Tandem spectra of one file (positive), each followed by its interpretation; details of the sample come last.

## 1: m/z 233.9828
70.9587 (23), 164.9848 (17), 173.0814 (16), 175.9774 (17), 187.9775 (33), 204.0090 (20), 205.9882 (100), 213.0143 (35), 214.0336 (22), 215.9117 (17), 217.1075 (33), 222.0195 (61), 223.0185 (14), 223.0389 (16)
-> Likely inorganic or metal-containing ion. A better scan would help confirm this. Retention 1.5 min.

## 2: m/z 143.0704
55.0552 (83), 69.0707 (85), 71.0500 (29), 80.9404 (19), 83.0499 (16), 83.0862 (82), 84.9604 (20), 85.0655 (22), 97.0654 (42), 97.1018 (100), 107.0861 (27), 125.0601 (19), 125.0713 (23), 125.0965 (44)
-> Likely formula C7H10O3 ([M+H]+, ion C7H11O3+). Retention 1.5 min.
Assigned peaks: m/z 55.0552 C4H7+ | m/z 69.0707 C5H9+ | m/z 71.0500 C4H7O+ | m/z 83.0499 C5H7O+ | m/z 85.0655 C5H9O+ | m/z 97.0654 C6H9O+ | m/z 125.0601 C7H9O2+

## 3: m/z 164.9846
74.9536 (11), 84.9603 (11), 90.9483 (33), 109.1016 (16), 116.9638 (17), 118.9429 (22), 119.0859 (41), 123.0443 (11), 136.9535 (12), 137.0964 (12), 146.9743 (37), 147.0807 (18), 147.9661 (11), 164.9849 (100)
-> Precursor loses H2O to 146.9743, C2H4 to 136.9535, C2H6O to 118.9429. Formula: undetermined. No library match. Retention 1.5 min.

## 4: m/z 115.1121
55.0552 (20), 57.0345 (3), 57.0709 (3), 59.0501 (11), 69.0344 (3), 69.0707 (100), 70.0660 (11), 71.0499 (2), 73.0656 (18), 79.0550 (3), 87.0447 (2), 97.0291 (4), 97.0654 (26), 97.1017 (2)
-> Precursor loses C3H6 to 73.0656, C2H6O to 69.0707, C4H8 to 59.0501. Fragments with one fitting formula: 73.0656 C4H9O+, 70.0660 C4H8N+, 69.0707 C5H9+, 59.0501 C3H7O+, 55.0552 C4H7+. Formula: undetermined. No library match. Retention 1.5 min.

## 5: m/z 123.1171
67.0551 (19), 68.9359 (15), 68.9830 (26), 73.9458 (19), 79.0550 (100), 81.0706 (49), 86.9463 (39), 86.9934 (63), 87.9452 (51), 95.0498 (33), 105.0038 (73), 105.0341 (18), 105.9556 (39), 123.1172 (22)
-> Ion formula C9H15+; adduct and structure open. This ion alone may not settle the call. Some main peaks are unassigned, so the spectrum may be mixed. Retention 1.5 min.

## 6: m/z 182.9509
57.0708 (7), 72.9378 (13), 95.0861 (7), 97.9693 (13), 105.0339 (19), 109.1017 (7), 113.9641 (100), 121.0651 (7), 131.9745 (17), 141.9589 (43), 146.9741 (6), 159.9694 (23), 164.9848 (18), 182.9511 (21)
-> Probably not a sample metabolite as such: iron adduct ion, FeC3H8O3Cl+. Retention 1.5 min.

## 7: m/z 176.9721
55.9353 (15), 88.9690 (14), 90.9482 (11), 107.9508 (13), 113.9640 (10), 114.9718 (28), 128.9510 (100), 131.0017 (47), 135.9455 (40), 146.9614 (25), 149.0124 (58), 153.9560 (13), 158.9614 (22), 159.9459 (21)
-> Likely inorganic or metal-containing ion. Retention 1.5 min.

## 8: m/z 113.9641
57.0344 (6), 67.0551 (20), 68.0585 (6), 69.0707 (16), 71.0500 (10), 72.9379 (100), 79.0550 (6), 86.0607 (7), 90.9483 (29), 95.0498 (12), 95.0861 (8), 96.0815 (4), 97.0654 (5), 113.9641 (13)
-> Probably not a sample metabolite as such: iron adduct ion, FeC2H4NO+. Retention 1.5 min.

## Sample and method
Source: Mus musculus
Mass spectrometer: Q-Exactive
Study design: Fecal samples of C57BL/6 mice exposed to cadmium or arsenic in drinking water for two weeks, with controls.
Medium: drinking water
Method: nanoLC Q-Exactive positive DDA
Material: feces
Time: 2 weeks exposure
Strain: C57BL/6
Data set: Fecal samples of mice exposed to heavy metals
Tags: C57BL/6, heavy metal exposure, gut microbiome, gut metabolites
